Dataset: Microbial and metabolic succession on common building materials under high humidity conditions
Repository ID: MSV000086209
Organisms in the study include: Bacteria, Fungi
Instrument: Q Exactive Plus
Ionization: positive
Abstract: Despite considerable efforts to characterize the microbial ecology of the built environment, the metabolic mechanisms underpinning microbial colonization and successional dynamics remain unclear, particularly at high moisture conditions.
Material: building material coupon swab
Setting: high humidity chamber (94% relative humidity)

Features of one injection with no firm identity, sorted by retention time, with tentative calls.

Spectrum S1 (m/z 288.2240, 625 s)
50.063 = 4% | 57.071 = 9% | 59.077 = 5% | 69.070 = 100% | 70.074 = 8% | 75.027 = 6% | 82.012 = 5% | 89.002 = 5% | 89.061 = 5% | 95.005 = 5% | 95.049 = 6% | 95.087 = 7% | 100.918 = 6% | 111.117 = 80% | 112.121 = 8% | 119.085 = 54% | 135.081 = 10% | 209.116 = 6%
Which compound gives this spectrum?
By mass alone: 69.070 C5H9+, 57.071 C4H9+. Formula: undetermined. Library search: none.

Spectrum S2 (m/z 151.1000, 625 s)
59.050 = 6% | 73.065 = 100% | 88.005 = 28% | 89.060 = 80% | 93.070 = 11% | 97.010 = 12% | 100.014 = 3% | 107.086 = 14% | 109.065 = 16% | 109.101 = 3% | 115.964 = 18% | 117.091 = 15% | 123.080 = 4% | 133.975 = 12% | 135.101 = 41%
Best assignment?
By mass alone: 107.086 C8H11+, 93.070 C7H9+. Formula: undetermined. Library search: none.

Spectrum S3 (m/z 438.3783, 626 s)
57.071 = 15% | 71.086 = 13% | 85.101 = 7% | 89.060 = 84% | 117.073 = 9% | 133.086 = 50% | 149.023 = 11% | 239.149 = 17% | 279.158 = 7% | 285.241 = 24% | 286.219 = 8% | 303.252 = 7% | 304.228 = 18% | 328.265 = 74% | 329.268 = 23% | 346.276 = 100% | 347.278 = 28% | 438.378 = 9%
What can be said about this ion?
Ion formula C23H52NO6+; adduct and structure open. A better scan would help confirm this. Much of the strong signal is not assigned to this ion.

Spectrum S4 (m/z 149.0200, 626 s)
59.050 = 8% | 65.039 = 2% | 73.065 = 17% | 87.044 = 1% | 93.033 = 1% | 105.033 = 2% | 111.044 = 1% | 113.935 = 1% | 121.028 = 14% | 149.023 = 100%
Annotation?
Ion formula C8H5O3+; adduct and structure open.

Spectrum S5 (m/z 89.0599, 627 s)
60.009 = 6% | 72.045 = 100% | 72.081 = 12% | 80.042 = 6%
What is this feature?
Best ion formula, uncertain: C4H9O2+. Much of the strong signal is not assigned to this ion.

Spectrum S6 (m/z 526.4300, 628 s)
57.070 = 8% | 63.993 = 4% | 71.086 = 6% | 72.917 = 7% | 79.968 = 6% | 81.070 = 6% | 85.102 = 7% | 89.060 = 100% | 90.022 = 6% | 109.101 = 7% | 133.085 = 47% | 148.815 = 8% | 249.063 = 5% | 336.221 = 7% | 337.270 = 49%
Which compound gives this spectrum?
Tentatively CCCCCCCCCCCCCOCCOCCOCCOCCOCCOCCOCCO or a related isomer (C27H56O8, [M+NH4]+). Likely class: Organooxygen compounds. A better scan would help confirm this. Confidence 0.65.
Peak formulas, by exact mass: 109.101 C8H13+; 85.102 C6H13+; 81.070 C6H9+; 71.086 C5H11+; 57.070 C4H9+
Chance of each structure for C27H56O8 [M+NH4]+: CCCCCCCCCCCCCOCCOCCOCCOCCOCCOCCOCCO: 0.65; CC(C)CCCCCCCCCCOCCOCCOCCOCCOCCOCCOCCO: 0.03; not listed: 0.32

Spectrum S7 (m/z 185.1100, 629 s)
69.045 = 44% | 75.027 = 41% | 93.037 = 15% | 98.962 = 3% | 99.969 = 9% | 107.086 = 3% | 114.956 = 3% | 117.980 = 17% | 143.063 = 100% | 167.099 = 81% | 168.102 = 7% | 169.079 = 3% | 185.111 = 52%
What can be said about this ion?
Neutral losses: H2O to 167.099, C3H6 to 143.063. By mass alone: 69.045 C3H5N2+. Formula: undetermined. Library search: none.

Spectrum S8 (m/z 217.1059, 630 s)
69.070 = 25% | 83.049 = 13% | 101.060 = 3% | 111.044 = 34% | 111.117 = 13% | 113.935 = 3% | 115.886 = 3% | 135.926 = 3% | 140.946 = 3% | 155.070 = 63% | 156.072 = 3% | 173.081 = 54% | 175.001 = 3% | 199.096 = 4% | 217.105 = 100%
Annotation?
Tentatively Lactone G (AA-DEG), O=C1CCCCC(=O)OCCOCCO1 (C10H16O5, [M+H]+). Confidence 0.67.
Peak formulas, by exact mass: 217.105 C10H17O5+ (precursor); 199.096 C10H15O4+ loss of H2O; 173.081 C8H13O4+ loss of C2H4O; 155.070 C8H11O3+ loss of C2H6O2; 111.117 C8H15+ loss of C2H2O5; 111.044 C6H7O2+ loss of C4H10O3; 101.060 C5H9O2+ loss of C5H8O3; 83.049 C5H7O+ loss of C5H10O4; 69.070 C5H9+ loss of C5H8O5
Chance of each structure: Lactone G (AA-DEG), O=C1CCCCC(=O)OCCOCCO1 as [M+H]+: 0.67; bis(2-hydroxyethyl) hexanedioate, O=C(CCCCC(=O)OCCO)OCCO as [M+H-H2O]+: 0.07; 6-[2-(2-hydroxyethoxy)ethoxy]-6-oxohexanoic acid, O=C(O)CCCCC(=O)OCCOCCO as [M+H-H2O]+: 0.06; not listed: 0.20
